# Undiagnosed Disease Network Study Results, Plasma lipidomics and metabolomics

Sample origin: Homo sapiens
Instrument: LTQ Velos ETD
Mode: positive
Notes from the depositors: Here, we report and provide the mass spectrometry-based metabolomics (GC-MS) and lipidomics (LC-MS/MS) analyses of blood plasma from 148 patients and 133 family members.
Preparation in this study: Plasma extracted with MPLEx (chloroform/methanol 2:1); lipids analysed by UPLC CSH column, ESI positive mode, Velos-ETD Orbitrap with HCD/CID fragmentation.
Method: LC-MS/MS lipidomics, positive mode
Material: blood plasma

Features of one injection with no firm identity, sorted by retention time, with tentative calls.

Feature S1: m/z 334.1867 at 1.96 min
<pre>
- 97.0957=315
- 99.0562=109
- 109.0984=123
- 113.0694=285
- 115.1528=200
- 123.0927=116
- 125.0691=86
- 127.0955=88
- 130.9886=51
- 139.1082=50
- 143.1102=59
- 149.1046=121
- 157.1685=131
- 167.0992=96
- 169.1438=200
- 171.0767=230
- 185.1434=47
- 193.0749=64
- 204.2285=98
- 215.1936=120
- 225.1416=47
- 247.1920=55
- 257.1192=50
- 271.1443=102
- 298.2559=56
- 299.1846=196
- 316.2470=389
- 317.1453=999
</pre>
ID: Best ion formula, uncertain: C15H28NO7+. A better scan would help confirm this. Some main peaks are unassigned, so the spectrum may be mixed.

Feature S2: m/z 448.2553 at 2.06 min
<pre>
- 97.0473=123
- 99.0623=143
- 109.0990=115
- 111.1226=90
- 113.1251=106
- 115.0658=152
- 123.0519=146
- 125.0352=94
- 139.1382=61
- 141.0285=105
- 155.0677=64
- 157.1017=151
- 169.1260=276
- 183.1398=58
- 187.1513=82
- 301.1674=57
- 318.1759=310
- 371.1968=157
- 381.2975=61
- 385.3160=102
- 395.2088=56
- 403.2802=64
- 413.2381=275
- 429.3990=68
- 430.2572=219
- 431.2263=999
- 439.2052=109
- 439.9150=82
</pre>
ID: Small ions: 157.1017 C12H13+, 125.0352 C5H5N2O2+.

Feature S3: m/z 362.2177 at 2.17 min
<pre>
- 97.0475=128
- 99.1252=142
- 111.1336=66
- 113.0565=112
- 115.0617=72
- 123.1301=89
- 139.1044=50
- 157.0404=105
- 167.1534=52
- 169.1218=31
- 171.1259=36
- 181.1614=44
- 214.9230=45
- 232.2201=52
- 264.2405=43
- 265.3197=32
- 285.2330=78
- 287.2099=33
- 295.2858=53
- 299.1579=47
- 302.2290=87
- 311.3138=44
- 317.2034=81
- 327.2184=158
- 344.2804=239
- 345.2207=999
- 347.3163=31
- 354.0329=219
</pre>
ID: The ion is C17H32NO7+. A better scan would help confirm this. Some main peaks are unassigned, so the spectrum may be mixed.

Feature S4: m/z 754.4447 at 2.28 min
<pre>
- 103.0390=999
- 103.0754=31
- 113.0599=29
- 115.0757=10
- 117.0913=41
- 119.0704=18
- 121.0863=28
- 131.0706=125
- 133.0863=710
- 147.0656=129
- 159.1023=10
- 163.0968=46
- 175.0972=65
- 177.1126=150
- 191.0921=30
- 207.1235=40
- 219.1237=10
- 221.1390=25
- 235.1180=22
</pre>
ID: Ion C32H68NO18+, likely [M+NH4]+ of C32H64O18; structure open. (p = 0.87)

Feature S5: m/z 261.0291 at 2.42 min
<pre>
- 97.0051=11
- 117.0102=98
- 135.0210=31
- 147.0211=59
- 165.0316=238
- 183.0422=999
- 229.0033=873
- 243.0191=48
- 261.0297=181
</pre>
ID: Likely calcium adduct ion: CaC8H13O7+. (p = 0.67)

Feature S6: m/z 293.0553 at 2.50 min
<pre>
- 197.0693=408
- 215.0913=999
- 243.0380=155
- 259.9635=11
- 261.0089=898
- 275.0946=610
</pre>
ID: Reads as inorganic or metal-containing ion. A better scan would help confirm this. (p = 0.78)

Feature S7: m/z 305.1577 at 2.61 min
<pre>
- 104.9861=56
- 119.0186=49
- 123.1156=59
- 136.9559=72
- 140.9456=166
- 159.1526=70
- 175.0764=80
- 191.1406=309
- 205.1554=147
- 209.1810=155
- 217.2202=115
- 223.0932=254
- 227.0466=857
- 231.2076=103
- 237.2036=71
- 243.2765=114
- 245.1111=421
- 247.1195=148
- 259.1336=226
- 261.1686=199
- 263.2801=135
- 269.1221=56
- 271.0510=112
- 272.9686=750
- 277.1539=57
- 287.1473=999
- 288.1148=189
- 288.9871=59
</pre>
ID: Precursor loses H2O to 287.1473, CO2 to 261.1686. The ion is C12H26NaO7+. Another ion of the same compound would help confirm this.

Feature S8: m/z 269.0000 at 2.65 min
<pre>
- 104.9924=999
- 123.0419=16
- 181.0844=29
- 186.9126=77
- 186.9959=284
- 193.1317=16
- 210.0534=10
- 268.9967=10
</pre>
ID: Likely salt cluster ion: C6H9O6Na4+. A better scan would help confirm this. (p = 0.89)

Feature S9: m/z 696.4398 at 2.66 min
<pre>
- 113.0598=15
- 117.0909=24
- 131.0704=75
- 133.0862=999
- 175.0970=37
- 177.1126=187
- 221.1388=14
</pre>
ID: Tentatively HO-PEG15-OH, OCCOCCOCCOCCOCCOCCOCCOCCOCCOCCOCCOCCOCCOCCOCCO (C30H62O16, [M+NH4]+). (p = 0.61).
Structure candidates for C30H62O16 [M+NH4]+, most likely first: HO-PEG15-OH, OCCOCCOCCOCCOCCOCCOCCOCCOCCOCCOCCOCCOCCOCCOCCO 61%; not listed 39%

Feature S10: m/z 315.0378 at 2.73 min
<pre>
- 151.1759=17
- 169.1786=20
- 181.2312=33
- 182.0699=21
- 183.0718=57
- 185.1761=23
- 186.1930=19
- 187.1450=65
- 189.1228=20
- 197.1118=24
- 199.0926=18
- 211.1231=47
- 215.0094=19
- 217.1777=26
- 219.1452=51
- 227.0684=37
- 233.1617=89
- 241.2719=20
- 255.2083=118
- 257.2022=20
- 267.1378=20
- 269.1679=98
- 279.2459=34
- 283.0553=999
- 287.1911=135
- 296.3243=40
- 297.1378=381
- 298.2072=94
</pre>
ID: Reads as inorganic or metal-containing ion. A better scan would help confirm this. (p = 0.78)

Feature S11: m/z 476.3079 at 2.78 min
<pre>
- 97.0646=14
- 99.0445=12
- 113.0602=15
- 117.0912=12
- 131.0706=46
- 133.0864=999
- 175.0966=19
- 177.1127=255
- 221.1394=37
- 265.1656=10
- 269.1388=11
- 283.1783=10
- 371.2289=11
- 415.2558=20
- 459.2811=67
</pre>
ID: Likely decaethylene glycol, OCCOCCOCCOCCOCCOCCOCCOCCOCCOCCO (C20H42O11, [M+NH4]+). Likely class: Organooxygen compounds. (p = 0.86).
Structure candidates for C20H42O11 [M+NH4]+, most likely first: decaethylene glycol, OCCOCCOCCOCCOCCOCCOCCOCCOCCOCCO 86%; not listed 14%

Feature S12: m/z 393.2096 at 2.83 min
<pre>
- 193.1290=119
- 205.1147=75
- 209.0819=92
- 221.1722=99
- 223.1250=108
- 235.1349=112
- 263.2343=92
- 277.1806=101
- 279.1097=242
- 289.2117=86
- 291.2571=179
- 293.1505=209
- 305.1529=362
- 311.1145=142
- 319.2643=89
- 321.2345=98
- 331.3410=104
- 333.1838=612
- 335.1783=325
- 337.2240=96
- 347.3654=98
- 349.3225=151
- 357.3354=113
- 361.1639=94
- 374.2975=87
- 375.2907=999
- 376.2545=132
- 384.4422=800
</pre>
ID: Best ion formula, uncertain: C16H34NaO9+. Another ion of the same compound would help confirm this. Some main peaks are unassigned, so the spectrum may be mixed.

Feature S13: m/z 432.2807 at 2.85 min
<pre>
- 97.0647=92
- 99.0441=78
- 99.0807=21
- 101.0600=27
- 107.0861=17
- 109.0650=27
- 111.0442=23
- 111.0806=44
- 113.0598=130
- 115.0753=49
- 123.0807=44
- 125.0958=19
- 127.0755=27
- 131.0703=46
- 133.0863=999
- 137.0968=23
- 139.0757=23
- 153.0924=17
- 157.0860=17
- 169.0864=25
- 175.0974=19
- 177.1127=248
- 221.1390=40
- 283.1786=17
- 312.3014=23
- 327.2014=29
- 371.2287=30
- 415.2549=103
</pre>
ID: Precursor loses NH3 to 415.2549. Likely Nonaethylene glycol, OCCOCCOCCOCCOCCOCCOCCOCCOCCO (C18H38O10, [M+NH4]+). Likely class: Organooxygen compounds. (p = 0.88).
Structure candidates for C18H38O10 [M+NH4]+, most likely first: Nonaethylene glycol, OCCOCCOCCOCCOCCOCCOCCOCCOCCO 88%; not listed 12%

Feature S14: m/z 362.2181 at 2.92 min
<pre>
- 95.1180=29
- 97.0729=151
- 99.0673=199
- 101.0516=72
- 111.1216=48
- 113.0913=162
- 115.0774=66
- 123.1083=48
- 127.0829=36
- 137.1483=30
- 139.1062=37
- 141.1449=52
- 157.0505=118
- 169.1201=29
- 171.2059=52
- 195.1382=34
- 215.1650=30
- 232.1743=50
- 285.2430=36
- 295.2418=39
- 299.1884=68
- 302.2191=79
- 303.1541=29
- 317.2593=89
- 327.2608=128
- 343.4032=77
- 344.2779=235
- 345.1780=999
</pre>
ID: The ion is C17H32NO7+. A better scan would help confirm this.

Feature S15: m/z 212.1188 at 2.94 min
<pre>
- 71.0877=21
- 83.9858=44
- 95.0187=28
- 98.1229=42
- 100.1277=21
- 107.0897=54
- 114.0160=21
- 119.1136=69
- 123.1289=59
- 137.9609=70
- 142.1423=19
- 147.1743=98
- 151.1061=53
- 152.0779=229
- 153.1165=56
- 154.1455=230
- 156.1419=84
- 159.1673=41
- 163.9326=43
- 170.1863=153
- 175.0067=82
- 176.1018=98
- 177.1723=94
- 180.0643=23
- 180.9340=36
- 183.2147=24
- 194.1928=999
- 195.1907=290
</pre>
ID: Best ion formula, uncertain: C13H14N3+. A better scan would help confirm this. Some main peaks are unassigned, so the spectrum may be mixed.
